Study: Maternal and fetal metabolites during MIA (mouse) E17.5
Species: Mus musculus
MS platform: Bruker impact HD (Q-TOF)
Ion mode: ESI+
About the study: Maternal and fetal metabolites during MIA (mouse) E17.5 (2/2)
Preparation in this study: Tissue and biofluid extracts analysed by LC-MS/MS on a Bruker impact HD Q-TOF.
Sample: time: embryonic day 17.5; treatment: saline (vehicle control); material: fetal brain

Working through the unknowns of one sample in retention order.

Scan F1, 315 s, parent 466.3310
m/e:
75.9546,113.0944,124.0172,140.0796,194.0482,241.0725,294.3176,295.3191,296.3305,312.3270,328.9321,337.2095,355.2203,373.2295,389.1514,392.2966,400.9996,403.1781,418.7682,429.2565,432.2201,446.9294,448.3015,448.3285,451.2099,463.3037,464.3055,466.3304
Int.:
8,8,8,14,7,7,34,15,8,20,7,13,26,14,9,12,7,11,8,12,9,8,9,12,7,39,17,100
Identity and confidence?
Best ion formula, uncertain: C23H49NO6P+.

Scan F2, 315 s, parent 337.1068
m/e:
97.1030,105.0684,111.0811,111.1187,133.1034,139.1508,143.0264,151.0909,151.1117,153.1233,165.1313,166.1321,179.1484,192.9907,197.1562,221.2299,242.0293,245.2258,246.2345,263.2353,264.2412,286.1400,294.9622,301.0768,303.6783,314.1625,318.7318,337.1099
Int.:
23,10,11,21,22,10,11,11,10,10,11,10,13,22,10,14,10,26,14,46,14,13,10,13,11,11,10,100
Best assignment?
Best ion formula, uncertain: C18H18NaO5+. This scan alone may not settle the call. Much of the strong signal is not assigned to this ion.

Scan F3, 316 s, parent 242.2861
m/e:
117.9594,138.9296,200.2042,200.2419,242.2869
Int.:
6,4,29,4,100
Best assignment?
Best ion formula, uncertain: C16H36N+.

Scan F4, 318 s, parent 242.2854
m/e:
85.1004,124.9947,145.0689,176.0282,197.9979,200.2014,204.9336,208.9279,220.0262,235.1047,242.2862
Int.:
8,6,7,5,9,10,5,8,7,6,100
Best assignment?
Best ion formula, uncertain: C16H36N+.

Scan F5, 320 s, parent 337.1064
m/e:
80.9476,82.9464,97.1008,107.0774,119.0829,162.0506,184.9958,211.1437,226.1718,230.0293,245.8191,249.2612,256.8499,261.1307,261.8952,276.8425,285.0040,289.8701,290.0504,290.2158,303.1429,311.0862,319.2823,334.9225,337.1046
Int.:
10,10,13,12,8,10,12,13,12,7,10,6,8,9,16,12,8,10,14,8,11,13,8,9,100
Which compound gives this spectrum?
Best ion formula, uncertain: C18H18NaO5+. This scan alone may not settle the call.

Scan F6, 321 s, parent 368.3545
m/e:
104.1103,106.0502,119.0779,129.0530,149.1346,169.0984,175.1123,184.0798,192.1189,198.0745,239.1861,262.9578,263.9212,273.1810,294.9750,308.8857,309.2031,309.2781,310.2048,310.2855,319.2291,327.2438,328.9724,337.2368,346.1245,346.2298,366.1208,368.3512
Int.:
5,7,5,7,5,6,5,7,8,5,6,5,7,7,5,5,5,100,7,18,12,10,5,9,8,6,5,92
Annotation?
Best ion formula, uncertain: C23H46NO2+.

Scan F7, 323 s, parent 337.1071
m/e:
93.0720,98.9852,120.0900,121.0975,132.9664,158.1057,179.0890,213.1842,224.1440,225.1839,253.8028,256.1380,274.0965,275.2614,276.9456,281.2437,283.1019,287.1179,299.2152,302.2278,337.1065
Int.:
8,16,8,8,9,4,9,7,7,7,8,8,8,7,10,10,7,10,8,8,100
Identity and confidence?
Best ion formula, uncertain: C18H18NaO5+. This scan alone may not settle the call.

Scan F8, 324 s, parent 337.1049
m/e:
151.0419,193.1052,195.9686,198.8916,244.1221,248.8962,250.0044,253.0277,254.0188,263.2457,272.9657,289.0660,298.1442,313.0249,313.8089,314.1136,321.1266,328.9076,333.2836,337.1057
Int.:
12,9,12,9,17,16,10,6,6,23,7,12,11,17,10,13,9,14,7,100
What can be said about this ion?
Best ion formula, uncertain: C18H18NaO5+. This scan alone may not settle the call.

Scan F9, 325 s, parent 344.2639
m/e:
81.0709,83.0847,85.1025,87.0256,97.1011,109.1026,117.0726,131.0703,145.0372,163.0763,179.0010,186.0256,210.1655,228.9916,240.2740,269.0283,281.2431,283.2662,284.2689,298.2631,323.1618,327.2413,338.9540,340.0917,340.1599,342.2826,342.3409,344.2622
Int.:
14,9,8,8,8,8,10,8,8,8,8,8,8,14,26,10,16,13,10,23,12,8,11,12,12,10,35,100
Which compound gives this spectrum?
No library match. Formula: undetermined. Small ions: 109.1026 C8H13+, 97.1011 C7H13+, 85.1025 C6H13+, 83.0847 C6H11+, 81.0709 C6H9+.

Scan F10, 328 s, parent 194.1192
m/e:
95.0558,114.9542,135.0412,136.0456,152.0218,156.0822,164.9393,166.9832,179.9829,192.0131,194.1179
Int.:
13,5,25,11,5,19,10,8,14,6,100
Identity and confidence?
Composition C11H16NO2+; not identified further. This scan alone may not settle the call.

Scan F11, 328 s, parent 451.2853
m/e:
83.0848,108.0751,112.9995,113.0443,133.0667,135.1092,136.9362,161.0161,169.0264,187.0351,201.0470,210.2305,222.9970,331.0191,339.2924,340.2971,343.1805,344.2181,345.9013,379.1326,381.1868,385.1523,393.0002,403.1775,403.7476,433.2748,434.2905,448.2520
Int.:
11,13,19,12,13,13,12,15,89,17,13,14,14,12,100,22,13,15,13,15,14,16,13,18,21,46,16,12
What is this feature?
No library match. Formula: undetermined. Precursor loses H2O to 433.2748. Small ions: 83.0848 C6H11+.

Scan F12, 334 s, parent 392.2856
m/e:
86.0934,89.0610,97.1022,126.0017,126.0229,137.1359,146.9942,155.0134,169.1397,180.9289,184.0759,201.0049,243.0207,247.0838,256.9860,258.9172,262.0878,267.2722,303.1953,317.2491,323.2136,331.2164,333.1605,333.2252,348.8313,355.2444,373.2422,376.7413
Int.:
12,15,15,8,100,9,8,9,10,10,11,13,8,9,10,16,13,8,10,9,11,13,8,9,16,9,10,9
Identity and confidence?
Tentatively Tau-C18:0, CCCCCCCCCCCCCCCCCC(=O)NCCS(=O)(=O)O or a related isomer (C20H41NO4S, [M+H]+). This scan alone may not settle the call. Confidence 0.52.
Peak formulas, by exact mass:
  97.1022 = C7H13+
  126.0017 = C5H4NOS+
  126.0229 = C2H8NO3S+
  267.2722 = C18H35O+
Candidates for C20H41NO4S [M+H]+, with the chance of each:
  Tau-C18:0, CCCCCCCCCCCCCCCCCC(=O)NCCS(=O)(=O)O, p=0.31
  not listed, p=0.69

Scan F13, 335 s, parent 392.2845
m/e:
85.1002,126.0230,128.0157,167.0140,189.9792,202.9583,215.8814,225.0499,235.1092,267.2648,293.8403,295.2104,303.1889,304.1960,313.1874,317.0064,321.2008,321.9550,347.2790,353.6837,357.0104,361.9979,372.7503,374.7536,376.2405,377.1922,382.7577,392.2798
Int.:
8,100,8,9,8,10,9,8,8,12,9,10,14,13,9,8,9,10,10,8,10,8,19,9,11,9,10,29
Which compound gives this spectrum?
Tentatively Tau-C18:0, CCCCCCCCCCCCCCCCCC(=O)NCCS(=O)(=O)O or a related isomer (C20H41NO4S, [M+H]+). Confidence 0.56.
Peak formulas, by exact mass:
  126.0230 = C2H8NO3S+
  295.2104 = C18H31OS+ (C2H11NO3 lost)
  304.1960 = C15H30NO3S+ (C5H12O lost)
Candidates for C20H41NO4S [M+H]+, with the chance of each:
  Tau-C18:0, CCCCCCCCCCCCCCCCCC(=O)NCCS(=O)(=O)O, p=0.44
  not listed, p=0.56

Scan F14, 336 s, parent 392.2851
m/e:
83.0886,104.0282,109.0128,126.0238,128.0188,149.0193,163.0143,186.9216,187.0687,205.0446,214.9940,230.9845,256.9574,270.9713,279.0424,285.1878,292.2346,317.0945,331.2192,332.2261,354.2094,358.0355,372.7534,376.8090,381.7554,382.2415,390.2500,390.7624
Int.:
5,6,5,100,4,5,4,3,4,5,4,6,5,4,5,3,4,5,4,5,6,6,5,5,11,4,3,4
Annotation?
Likely Tau-C18:0, CCCCCCCCCCCCCCCCCC(=O)NCCS(=O)(=O)O or a close isomer (C20H41NO4S, [M+H]+). Likely class: Fatty Acyls. Confidence 0.79.
Peak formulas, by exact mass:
  126.0238 = C2H8NO3S+
  292.2346 = C15H34NO2S+
  332.2261 = C17H34NO3S+ (C3H8O lost)
Candidates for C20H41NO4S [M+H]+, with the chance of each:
  Tau-C18:0, CCCCCCCCCCCCCCCCCC(=O)NCCS(=O)(=O)O, p=0.79
  not listed, p=0.21

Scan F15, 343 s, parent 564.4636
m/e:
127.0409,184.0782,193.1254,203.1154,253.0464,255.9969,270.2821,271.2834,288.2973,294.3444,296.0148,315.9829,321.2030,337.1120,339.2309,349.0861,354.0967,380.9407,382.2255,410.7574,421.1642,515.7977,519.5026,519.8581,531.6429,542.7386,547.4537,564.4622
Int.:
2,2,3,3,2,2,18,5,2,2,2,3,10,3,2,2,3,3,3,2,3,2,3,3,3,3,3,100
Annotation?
Best ion formula, uncertain: C34H62NO5+.
